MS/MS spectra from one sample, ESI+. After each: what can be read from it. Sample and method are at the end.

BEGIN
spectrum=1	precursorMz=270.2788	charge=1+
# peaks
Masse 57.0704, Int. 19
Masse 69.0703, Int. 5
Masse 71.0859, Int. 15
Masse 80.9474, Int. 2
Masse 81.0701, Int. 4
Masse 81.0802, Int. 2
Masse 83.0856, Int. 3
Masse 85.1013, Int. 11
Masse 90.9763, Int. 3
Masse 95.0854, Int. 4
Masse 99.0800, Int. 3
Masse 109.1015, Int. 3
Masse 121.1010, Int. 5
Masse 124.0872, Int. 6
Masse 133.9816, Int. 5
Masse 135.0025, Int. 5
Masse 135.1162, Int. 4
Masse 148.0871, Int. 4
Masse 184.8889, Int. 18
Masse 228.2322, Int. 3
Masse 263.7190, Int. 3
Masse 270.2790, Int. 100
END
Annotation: C17H36NO+; most likely C17H35NO as [M+H]+. No structure assigned. RT = 320 s.
Peak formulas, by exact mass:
- 57.0704 C4H9+
- 69.0703 C5H9+
- 71.0859 C5H11+
- 81.0701 C6H9+
- 83.0856 C6H11+
- 85.1013 C6H13+
- 95.0854 C7H11+
- 99.0800 C6H11O+
- 109.1015 C8H13+
- 135.1162 C10H15+
- 228.2322 C14H30NO+ (C3H6 lost)
- 270.2790 C17H36NO+ (precursor)

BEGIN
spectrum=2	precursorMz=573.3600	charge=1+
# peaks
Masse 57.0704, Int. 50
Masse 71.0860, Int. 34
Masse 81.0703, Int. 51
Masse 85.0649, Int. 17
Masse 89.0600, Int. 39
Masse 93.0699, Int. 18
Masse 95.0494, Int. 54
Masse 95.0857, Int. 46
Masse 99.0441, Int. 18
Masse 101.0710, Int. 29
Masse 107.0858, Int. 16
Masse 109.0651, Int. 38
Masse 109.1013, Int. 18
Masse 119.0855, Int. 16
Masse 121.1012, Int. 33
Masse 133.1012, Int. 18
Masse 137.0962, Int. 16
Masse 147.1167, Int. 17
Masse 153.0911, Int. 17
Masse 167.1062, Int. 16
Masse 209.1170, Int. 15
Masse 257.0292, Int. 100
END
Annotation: Small ions: 147.1167 C11H15+, 133.1012 C10H13+, 119.0855 C9H11+, 109.1013 C8H13+, 107.0858 C8H11+, 101.0710 C4H9N2O+, 95.0857 C7H11+, 93.0699 C7H9+, 89.0600 C4H9O2+, 81.0703 C6H9+, 71.0860 C5H11+, 57.0704 C4H9+. Commonly read as 89.0600 (polyethylene glycol unit), though other structures fit. Formula: undetermined. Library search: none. RT = 326 s

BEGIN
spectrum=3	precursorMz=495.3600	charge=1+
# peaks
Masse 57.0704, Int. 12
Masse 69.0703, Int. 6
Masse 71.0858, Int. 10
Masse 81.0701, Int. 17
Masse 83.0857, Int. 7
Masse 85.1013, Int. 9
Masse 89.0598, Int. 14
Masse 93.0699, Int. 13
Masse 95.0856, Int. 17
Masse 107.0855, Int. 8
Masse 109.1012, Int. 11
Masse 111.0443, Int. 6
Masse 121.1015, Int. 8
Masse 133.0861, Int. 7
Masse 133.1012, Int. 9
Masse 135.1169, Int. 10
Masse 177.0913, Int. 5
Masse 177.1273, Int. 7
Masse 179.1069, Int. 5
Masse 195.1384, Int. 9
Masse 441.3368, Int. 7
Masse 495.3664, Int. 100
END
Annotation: Small ions: 135.1169 C10H15+, 133.1012 C10H13+, 109.1012 C8H13+, 107.0855 C8H11+, 95.0856 C7H11+, 93.0699 C7H9+, 89.0598 C4H9O2+, 85.1013 C6H13+, 83.0857 C6H11+, 81.0701 C6H9+, 71.0858 C5H11+, 69.0703 C5H9+, 57.0704 C4H9+. Commonly read as 89.0598 (polyethylene glycol unit), though other structures fit. Formula: undetermined. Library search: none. RT = 320 s

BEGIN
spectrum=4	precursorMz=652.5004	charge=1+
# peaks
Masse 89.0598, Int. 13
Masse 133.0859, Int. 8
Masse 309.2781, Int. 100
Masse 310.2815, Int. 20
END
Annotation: Tentatively CCCCCCCCC=CCCCCCCCC(=O)OCCOCCOCCOCCOCCOCCOCCOCCO or a related isomer (C34H66O10, [M+NH4]+). Class: Fatty Acyls. RT = 319 s.
Structure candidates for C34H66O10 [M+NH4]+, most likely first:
- CCCCCCCCC=CCCCCCCCC(=O)OCCOCCOCCOCCOCCOCCOCCOCCO, p=0.59
- something else, p=0.41
Peak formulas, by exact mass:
- 309.2781 C20H37O2+

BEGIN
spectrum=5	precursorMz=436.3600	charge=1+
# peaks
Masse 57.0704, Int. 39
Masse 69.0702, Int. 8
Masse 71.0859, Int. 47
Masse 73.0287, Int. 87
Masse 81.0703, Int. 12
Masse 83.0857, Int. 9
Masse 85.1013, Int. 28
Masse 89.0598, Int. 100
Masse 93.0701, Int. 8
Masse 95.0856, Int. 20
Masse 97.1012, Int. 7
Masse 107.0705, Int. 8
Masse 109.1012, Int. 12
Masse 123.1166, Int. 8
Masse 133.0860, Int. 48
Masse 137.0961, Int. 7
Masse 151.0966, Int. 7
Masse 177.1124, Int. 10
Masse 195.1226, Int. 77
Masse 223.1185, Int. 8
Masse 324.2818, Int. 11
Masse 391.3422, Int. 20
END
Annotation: C23H50NO6+; most likely C23H46O6 as [M+NH4]+. No structure assigned. Class: Carboxylic acids and derivatives. RT = 324 s.
Structure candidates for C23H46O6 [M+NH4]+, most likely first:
- CCCCCCCCCCCCCCOCCOCCOCCOCCOC=O (in silico), p=0.21
- something else, p=0.79
Peak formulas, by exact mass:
- 57.0704 C4H9+
- 69.0702 C5H9+
- 71.0859 C5H11+
- 73.0287 C3H5O2+
- 81.0703 C6H9+
- 83.0857 C6H11+
- 85.1013 C6H13+
- 93.0701 C7H9+
- 95.0856 C7H11+
- 97.1012 C7H13+
- 107.0705 C4H11O3+
- 109.1012 C8H13+
- 123.1166 C9H15+
- 137.0961 C9H13O+
- 151.0966 C6H15O4+
- 195.1226 C8H19O5+
- 223.1185 C9H19O6+
- 391.3422 C22H47O5+ (CH3NO lost)

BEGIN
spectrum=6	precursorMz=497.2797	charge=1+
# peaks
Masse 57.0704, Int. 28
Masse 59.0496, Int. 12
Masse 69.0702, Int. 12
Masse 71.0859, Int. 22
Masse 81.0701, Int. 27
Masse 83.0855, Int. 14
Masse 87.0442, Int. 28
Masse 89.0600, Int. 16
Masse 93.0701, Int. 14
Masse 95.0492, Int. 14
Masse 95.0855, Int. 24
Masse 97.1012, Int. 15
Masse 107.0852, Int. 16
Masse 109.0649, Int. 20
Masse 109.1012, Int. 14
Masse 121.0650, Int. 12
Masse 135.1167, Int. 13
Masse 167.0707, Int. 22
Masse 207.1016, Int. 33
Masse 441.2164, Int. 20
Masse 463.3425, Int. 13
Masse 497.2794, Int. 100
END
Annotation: C28H43NaO4P+; most likely C28H43O4P as [M+Na]+. No structure assigned. This ion alone may not settle the call. RT = 327 s.
Peak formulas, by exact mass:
- 57.0704 C4H9+
- 59.0496 C3H7O+
- 69.0702 C5H9+
- 71.0859 C5H11+
- 81.0701 C6H9+
- 83.0855 C6H11+
- 93.0701 C7H9+
- 95.0492 C6H7O+
- 95.0855 C7H11+
- 97.1012 C7H13+
- 107.0852 C8H11+
- 109.0649 C7H9O+
- 109.1012 C8H13+
- 121.0650 C8H9O+
- 135.1167 C10H15+
- 441.2164 C24H35NaO4P+ (C4H8 lost)
- 497.2794 C28H43NaO4P+ (precursor)

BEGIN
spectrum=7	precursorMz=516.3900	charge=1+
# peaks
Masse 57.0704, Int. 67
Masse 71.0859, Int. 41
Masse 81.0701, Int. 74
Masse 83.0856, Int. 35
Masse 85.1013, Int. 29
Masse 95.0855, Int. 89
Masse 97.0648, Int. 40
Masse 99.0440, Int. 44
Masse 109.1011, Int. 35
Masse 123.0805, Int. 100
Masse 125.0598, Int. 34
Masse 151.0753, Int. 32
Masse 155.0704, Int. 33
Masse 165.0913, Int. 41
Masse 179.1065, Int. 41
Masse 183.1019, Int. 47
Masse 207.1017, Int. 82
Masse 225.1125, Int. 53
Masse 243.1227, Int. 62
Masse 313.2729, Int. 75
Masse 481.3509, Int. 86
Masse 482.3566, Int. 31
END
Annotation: Ion formula probably C28H54NO7+. RT = 318 s.
Peak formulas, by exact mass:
- 57.0704 C4H9+
- 71.0859 C5H11+
- 81.0701 C6H9+
- 83.0856 C6H11+
- 85.1013 C6H13+
- 95.0855 C7H11+
- 97.0648 C6H9O+
- 99.0440 C5H7O2+
- 109.1011 C8H13+
- 125.0598 C7H9O2+
- 151.0753 C9H11O2+
- 155.0704 C8H11O3+
- 165.0913 C10H13O2+
- 179.1065 C11H15O2+
- 183.1019 C10H15O3+
- 207.1017 C12H15O3+
- 225.1125 C12H17O4+
- 243.1227 C12H19O5+
- 313.2729 C19H37O3+
- 481.3509 C28H49O6+ (H2O + NH3 lost)

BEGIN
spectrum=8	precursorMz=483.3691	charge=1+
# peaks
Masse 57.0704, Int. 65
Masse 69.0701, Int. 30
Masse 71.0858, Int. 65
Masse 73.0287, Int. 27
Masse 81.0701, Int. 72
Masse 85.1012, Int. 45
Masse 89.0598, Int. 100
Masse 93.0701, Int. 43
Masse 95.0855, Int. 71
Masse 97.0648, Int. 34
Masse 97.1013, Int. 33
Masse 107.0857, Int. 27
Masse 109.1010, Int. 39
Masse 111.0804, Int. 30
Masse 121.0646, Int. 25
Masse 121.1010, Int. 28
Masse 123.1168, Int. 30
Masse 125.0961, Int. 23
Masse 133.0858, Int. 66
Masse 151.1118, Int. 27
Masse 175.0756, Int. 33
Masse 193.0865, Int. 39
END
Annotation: Ion formula probably C28H51O6+. This ion alone may not settle the call. RT = 323 s.
Peak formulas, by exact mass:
- 57.0704 C4H9+
- 69.0701 C5H9+
- 71.0858 C5H11+
- 73.0287 C3H5O2+
- 81.0701 C6H9+
- 85.1012 C6H13+
- 93.0701 C7H9+
- 95.0855 C7H11+
- 97.0648 C6H9O+
- 97.1013 C7H13+
- 107.0857 C8H11+
- 109.1010 C8H13+
- 111.0804 C7H11O+
- 121.0646 C8H9O+
- 123.1168 C9H15+
- 151.1118 C10H15O+
- 175.0756 C11H11O2+
- 193.0865 C11H13O3+

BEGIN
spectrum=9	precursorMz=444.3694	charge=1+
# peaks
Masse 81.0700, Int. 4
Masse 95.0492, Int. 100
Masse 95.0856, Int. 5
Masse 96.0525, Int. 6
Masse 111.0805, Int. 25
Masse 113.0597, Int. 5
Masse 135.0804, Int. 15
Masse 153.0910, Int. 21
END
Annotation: Ion formula probably C25H50NO5+. RT = 320 s.
Peak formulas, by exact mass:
- 81.0700 C6H9+
- 95.0492 C6H7O+
- 95.0856 C7H11+
- 111.0805 C7H11O+
- 113.0597 C6H9O2+
- 135.0804 C9H11O+
- 153.0910 C9H13O2+

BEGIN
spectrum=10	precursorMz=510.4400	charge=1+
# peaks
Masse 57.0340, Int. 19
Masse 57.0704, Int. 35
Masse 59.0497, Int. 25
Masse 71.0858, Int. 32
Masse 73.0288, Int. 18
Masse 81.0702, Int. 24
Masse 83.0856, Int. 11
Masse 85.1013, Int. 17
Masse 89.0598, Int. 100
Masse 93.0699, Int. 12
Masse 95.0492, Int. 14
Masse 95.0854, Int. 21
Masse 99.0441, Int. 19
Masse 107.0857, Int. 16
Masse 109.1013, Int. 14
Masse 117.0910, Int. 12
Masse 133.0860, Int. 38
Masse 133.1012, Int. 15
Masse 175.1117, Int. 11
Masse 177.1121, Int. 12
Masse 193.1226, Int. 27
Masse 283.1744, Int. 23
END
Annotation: Tentatively CCCCCCCCCCCCCCCOCCOCCOCCOCCOCCOCCO or a related isomer (C27H56O7, [M+NH4]+). Class: Organooxygen compounds. This scan alone may not settle the call. RT = 321 s.
Structure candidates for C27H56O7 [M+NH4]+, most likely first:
- CCCCCCCCCCCCCCCOCCOCCOCCOCCOCCOCCO, p=0.32
- CCCCCCCCCCCCOCCOCCOCCOCCOCCOCCOC(C)C, p=0.05
- something else, p=0.63
Peak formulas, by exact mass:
- 57.0340 C3H5O+
- 57.0704 C4H9+
- 59.0497 C3H7O+
- 71.0858 C5H11+
- 73.0288 C3H5O2+
- 81.0702 C6H9+
- 83.0856 C6H11+
- 85.1013 C6H13+
- 93.0699 C7H9+
- 95.0492 C6H7O+
- 95.0854 C7H11+
- 99.0441 C5H7O2+
- 107.0857 C8H11+
- 109.1013 C8H13+
- 117.0910 C6H13O2+
- 133.1012 C10H13+
- 175.1117 C12H15O+
- 193.1226 C12H17O2+
- 283.1744 C12H27O7+

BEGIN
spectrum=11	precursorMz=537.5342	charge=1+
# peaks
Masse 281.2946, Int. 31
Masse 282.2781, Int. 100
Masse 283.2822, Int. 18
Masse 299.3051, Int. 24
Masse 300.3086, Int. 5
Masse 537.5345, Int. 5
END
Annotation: Tentatively N-[2-(hexadecanoylamino)ethyl]hexadecanamide, CCCCCCCCCCCCCCCC(=O)NCCNC(=O)CCCCCCCCCCCCCCC or a related isomer (C34H68N2O2, [M+H]+). Class: Fatty Acyls. RT = 322 s.
Structure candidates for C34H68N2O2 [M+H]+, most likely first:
- N-[2-(hexadecanoylamino)ethyl]hexadecanamide, CCCCCCCCCCCCCCCC(=O)NCCNC(=O)CCCCCCCCCCCCCCC, p=0.68
- something else, p=0.32
Peak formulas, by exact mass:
- 281.2946 C18H37N2+
- 282.2781 C18H36NO+
- 299.3051 C18H39N2O+
- 537.5345 C34H69N2O2+ (precursor)

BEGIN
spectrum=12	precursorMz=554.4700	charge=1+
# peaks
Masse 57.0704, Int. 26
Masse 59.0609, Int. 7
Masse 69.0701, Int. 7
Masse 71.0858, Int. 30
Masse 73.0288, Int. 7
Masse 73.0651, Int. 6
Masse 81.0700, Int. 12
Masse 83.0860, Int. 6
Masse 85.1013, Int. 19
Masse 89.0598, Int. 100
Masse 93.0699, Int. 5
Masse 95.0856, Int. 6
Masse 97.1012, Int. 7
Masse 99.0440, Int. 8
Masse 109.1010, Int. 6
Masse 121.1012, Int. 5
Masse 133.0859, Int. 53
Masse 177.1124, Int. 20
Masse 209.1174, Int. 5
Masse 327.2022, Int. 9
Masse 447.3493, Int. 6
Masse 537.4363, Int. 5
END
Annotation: Small ions: 109.1010 C8H13+, 97.1012 C7H13+, 95.0856 C7H11+, 89.0598 C4H9O2+, 85.1013 C6H13+, 83.0860 C6H11+, 81.0700 C6H9+, 73.0288 C3H5O2+, 71.0858 C5H11+, 69.0701 C5H9+, 59.0609 C2H7N2+, 57.0704 C4H9+. Commonly read as 89.0598 (polyethylene glycol unit), though other structures fit. Formula: undetermined. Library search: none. RT = 319 s

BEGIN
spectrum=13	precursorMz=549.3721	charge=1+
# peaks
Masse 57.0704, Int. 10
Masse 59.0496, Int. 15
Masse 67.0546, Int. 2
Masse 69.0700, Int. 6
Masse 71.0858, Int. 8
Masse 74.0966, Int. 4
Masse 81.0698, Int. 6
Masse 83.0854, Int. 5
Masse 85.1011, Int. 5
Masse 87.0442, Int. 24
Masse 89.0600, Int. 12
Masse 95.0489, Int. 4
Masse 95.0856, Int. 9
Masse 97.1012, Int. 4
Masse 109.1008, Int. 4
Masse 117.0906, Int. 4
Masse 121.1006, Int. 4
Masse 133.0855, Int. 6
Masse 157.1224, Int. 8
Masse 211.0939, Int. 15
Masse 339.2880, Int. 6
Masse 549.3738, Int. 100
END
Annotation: Ion formula probably C30H54NaO7+. RT = 322 s.
Peak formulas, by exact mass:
- 57.0704 C4H9+
- 59.0496 C3H7O+
- 67.0546 C5H7+
- 69.0700 C5H9+
- 71.0858 C5H11+
- 81.0698 C6H9+
- 83.0854 C6H11+
- 85.1011 C6H13+
- 87.0442 C4H7O2+
- 95.0489 C6H7O+
- 95.0856 C7H11+
- 97.1012 C7H13+
- 109.1008 C8H13+
- 117.0906 C6H13O2+
- 157.1224 C9H17O2+
- 211.0939 C9H16NaO4+
- 549.3738 C30H54NaO7+ (precursor)

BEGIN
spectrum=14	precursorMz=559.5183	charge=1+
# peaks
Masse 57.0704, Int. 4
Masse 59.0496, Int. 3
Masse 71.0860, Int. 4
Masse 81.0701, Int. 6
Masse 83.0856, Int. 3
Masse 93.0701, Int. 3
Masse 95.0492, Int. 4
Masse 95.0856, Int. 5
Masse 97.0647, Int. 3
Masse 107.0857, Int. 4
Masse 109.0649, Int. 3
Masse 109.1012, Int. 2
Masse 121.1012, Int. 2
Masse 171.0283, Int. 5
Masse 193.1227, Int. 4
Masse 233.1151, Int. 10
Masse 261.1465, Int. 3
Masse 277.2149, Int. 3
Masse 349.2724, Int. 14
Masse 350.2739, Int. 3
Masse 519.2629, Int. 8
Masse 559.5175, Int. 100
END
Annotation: Small ions: 109.1012 C8H13+, 107.0857 C8H11+, 95.0856 C7H11+, 93.0701 C7H9+, 83.0856 C6H11+, 81.0701 C6H9+, 71.0860 C5H11+, 59.0496 C3H7O+, 57.0704 C4H9+. Formula: undetermined. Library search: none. RT = 323 s

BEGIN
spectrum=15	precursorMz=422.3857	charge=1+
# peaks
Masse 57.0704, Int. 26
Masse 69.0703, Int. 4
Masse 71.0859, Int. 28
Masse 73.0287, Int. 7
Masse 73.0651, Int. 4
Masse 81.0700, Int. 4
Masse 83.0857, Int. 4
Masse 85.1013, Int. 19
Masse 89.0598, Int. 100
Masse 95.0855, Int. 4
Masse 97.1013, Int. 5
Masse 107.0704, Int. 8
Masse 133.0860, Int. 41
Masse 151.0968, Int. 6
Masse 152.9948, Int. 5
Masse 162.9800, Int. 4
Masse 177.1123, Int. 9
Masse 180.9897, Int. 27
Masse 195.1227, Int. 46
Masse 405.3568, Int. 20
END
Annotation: C23H52NO5+; most likely C23H48O5 as [M+NH4]+. No structure assigned. Class: Organooxygen compounds. This scan alone may not settle the call. RT = 321 s.
Structure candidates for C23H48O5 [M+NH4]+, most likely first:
- 2-[2-[2-(2-pentadecoxyethoxy)ethoxy]ethoxy]ethanol, CCCCCCCCCCCCCCCOCCOCCOCCOCCO, p=0.43
- something else, p=0.57
Peak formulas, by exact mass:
- 57.0704 C4H9+
- 69.0703 C5H9+
- 71.0859 C5H11+
- 73.0287 C3H5O2+
- 73.0651 C4H9O+
- 81.0700 C6H9+
- 83.0857 C6H11+
- 85.1013 C6H13+
- 95.0855 C7H11+
- 97.1013 C7H13+
- 107.0704 C4H11O3+
- 151.0968 C6H15O4+
- 195.1227 C8H19O5+
- 405.3568 C23H49O5+ (NH3 lost)

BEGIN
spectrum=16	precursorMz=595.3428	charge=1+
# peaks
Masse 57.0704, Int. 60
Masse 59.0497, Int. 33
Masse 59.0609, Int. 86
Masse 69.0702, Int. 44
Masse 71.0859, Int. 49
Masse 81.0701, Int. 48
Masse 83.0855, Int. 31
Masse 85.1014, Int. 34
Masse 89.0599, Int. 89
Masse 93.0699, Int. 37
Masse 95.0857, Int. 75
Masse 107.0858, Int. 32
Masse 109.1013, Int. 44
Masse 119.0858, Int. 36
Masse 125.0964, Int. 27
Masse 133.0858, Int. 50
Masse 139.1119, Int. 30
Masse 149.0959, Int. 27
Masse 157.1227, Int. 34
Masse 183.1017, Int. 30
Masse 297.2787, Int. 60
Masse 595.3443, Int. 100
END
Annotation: Small ions: 157.1227 C9H17O2+, 119.0858 C9H11+, 109.1013 C8H13+, 107.0858 C8H11+, 95.0857 C7H11+, 93.0699 C7H9+, 89.0599 C4H9O2+, 85.1014 C6H13+, 83.0855 C6H11+, 81.0701 C6H9+, 71.0859 C5H11+, 69.0702 C5H9+, 59.0609 C2H7N2+, 59.0497 C3H7O+, 57.0704 C4H9+. Commonly read as 89.0599 (polyethylene glycol unit), though other structures fit. Formula: undetermined. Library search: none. RT = 326 s

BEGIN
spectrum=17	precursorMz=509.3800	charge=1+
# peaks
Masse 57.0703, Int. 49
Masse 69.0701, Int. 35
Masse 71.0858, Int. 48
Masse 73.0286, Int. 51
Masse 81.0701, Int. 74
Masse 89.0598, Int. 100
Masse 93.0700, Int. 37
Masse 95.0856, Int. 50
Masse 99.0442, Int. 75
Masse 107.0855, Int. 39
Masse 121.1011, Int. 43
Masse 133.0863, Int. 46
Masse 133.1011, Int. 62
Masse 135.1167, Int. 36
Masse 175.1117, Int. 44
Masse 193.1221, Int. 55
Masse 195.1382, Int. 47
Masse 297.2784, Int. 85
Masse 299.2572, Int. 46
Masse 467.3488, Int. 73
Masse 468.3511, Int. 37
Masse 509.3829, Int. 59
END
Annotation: Small ions: 135.1167 C10H15+, 133.1011 C10H13+, 107.0855 C8H11+, 95.0856 C7H11+, 93.0700 C7H9+, 89.0598 C4H9O2+, 81.0701 C6H9+, 73.0286 C3H5O2+, 71.0858 C5H11+, 69.0701 C5H9+, 57.0703 C4H9+. Commonly read as 89.0598 (polyethylene glycol unit), though other structures fit. Formula candidates: C30H53O6+ 0.18. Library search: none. RT = 325 s

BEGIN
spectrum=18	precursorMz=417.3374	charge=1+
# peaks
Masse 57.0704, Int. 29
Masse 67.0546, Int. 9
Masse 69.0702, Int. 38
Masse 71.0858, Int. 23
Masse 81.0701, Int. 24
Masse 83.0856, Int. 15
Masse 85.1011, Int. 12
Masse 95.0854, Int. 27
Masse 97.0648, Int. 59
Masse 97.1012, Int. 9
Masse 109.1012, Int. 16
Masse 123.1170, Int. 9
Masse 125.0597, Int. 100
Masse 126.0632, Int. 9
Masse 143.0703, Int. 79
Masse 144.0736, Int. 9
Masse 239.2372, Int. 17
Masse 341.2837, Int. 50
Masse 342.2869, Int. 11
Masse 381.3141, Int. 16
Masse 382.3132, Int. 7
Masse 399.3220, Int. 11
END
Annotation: Ion formula C27H45O3+; adduct and structure open. This scan alone may not settle the call. RT = 319 s.
Peak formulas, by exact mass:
- 57.0704 C4H9+
- 67.0546 C5H7+
- 69.0702 C5H9+
- 71.0858 C5H11+
- 81.0701 C6H9+
- 83.0856 C6H11+
- 85.1011 C6H13+
- 95.0854 C7H11+
- 97.0648 C6H9O+
- 97.1012 C7H13+
- 109.1012 C8H13+
- 123.1170 C9H15+
- 125.0597 C7H9O2+
- 143.0703 C7H11O3+
- 239.2372 C16H31O+
- 341.2837 C24H37O+ (C3H8O2 lost)
- 381.3141 C27H41O+ (2 H2O lost)

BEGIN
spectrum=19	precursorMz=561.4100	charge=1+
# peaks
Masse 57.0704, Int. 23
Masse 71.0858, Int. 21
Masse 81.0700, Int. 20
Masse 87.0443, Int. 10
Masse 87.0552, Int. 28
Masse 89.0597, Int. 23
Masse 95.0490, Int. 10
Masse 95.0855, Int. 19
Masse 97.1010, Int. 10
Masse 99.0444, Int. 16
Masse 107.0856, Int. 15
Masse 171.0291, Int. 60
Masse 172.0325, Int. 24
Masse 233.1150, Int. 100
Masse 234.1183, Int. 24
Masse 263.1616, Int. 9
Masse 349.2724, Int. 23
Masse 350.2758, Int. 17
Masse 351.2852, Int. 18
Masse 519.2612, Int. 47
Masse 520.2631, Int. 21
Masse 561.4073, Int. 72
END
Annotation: Small ions: 107.0856 C8H11+, 97.1010 C7H13+, 95.0855 C7H11+, 89.0597 C4H9O2+, 87.0552 C3H7N2O+, 87.0443 C4H7O2+, 81.0700 C6H9+, 71.0858 C5H11+, 57.0704 C4H9+. Commonly read as 89.0597 (polyethylene glycol unit), though other structures fit. Formula: undetermined. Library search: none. RT = 324 s

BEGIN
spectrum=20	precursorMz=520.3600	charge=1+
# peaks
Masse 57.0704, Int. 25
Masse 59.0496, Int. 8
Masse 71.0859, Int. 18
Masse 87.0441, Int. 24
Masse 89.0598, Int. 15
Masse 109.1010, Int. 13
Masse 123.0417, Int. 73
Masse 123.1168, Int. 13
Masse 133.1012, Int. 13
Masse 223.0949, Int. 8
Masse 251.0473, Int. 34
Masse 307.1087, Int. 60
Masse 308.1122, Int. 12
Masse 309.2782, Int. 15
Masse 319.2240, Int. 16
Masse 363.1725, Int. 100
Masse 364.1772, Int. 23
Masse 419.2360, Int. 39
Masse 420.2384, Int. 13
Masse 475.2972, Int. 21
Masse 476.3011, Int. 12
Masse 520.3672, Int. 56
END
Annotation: Small ions: 133.1012 C10H13+, 123.1168 C9H15+, 109.1010 C8H13+, 89.0598 C4H9O2+, 87.0441 C4H7O2+, 71.0859 C5H11+, 59.0496 C3H7O+, 57.0704 C4H9+. Formula: undetermined. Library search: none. RT = 325 s

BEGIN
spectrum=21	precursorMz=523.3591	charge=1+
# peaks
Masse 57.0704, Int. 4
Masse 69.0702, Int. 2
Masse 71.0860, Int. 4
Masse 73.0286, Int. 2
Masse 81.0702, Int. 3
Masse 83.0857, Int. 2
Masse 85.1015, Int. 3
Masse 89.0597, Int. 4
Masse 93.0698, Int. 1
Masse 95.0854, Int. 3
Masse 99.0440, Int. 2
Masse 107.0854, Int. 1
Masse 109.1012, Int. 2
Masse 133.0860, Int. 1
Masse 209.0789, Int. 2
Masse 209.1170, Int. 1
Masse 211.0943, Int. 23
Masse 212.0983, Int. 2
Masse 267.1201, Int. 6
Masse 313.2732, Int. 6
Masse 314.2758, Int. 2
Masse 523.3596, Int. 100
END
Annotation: Ion formula probably C28H52NaO7+. RT = 320 s.
Peak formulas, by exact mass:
- 57.0704 C4H9+
- 69.0702 C5H9+
- 71.0860 C5H11+
- 73.0286 C3H5O2+
- 81.0702 C6H9+
- 83.0857 C6H11+
- 85.1015 C6H13+
- 93.0698 C7H9+
- 95.0854 C7H11+
- 99.0440 C5H7O2+
- 107.0854 C8H11+
- 109.1012 C8H13+
- 209.0789 C9H14NaO4+
- 209.1170 C12H17O3+
- 211.0943 C9H16NaO4+
- 267.1201 C12H20NaO5+
- 313.2732 C19H37O3+
- 523.3596 C28H52NaO7+ (precursor)

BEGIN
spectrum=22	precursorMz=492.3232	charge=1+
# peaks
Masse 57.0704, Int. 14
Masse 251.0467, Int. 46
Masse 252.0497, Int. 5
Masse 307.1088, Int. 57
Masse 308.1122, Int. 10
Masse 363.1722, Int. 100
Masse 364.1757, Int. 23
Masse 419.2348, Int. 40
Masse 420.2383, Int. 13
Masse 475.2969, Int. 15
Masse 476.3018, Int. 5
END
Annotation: Tentatively bis(2,4-ditert-butylphenyl) hydrogen phosphate, CC(C)(C)c1ccc(OP(=O)(O)Oc2ccc(C(C)(C)C)cc2C(C)(C)C)c(C(C)(C)C)c1 (C28H43O4P, [M+NH4]+). Class: Organic phosphoric acids and derivatives. RT = 323 s.
Structure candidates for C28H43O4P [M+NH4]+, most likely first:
- bis(2,4-ditert-butylphenyl) hydrogen phosphate, CC(C)(C)c1ccc(OP(=O)(O)Oc2ccc(C(C)(C)C)cc2C(C)(C)C)c(C(C)(C)C)c1, p=0.63
- bis(2,6-ditert-butylphenyl) hydrogen phosphate, CC(C)(C)c1cccc(C(C)(C)C)c1OP(=O)(O)Oc1c(C(C)(C)C)cccc1C(C)(C)C, p=0.04
- bis(3,5-ditert-butylphenyl) hydrogen phosphate, CC(C)(C)c1cc(OP(=O)(O)Oc2cc(C(C)(C)C)cc(C(C)(C)C)c2)cc(C(C)(C)C)c1, p=0.03
- something else, p=0.30
Peak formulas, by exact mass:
- 57.0704 C4H9+
- 251.0467 C12H12O4P+
- 307.1088 C16H20O4P+
- 363.1722 C20H28O4P+
- 419.2348 C24H36O4P+ (C4H11N lost)
- 475.2969 C28H44O4P+ (NH3 lost)

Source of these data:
Organism: Homo sapiens
MS platform: Q Exactive
Run details: material: arm skin swab; time: day 1; method: C18 reverse phase, positive ESI, Q Exactive; extract: ethanol-water (9:1)
